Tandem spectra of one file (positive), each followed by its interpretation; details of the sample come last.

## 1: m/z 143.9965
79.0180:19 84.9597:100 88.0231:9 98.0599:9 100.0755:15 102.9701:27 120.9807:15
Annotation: Probably not a sample metabolite as such: calcium adduct ion, CaC3H6NO3+. Confidence 0.58. Observed at 3.2 min.

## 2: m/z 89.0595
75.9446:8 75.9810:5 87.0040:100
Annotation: Best ion formula, uncertain: C4H9O2+. This scan alone may not settle the call. Observed at 3.1 min.

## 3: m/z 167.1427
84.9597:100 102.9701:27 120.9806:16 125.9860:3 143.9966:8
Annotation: The ion is C11H19O+. This scan alone may not settle the call. Much of the strong signal is not assigned to this ion. Observed at 3.0 min.

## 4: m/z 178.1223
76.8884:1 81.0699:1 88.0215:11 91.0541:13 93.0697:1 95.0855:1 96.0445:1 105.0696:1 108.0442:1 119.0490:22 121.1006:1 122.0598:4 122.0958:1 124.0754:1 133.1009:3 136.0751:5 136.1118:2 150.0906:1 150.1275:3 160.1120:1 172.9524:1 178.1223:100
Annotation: Likely formula C11H15NO ([M+H]+, ion C11H16NO+). Confidence 0.70. Observed at 3.2 min.

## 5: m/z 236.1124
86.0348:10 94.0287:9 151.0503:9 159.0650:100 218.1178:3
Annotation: Likely triacetin, CC(=O)OCC(COC(C)=O)OC(C)=O (C9H14O6, [M+NH4]+). Confidence 0.87. Observed at 3.0 min.
Candidates for C9H14O6 [M+NH4]+, with the chance of each: triacetin, CC(=O)OCC(COC(C)=O)OC(C)=O: 0.87 | none of these: 0.13

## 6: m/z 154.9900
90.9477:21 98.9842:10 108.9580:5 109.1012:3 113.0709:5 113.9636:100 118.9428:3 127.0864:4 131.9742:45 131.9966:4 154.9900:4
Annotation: Likely inorganic or metal-containing ion. Confidence 0.80. Observed at 3.3 min.

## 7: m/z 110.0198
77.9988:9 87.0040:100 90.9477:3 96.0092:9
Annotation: Probably not a sample metabolite as such: magnesium adduct ion, MgC2H4N3O+. Confidence 0.92. Observed at 3.2 min.

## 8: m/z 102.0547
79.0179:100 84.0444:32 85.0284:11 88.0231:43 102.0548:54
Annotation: Assigned ions: 85.0284 C4H5O2+, 84.0444 C4H6NO+. Likely formula C4H7NO2 ([M+H]+, ion C4H8NO2+). Observed at 3.1 min.

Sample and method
Sample origin: Homo sapiens
MS platform: Q Exactive
Sample metadata: method: C18 reverse phase, ESI positive, Q Exactive; clinical group: no disease reported; extract: methanol-water (1:1); material: tooth powder
Study: phase2 1000 teeth
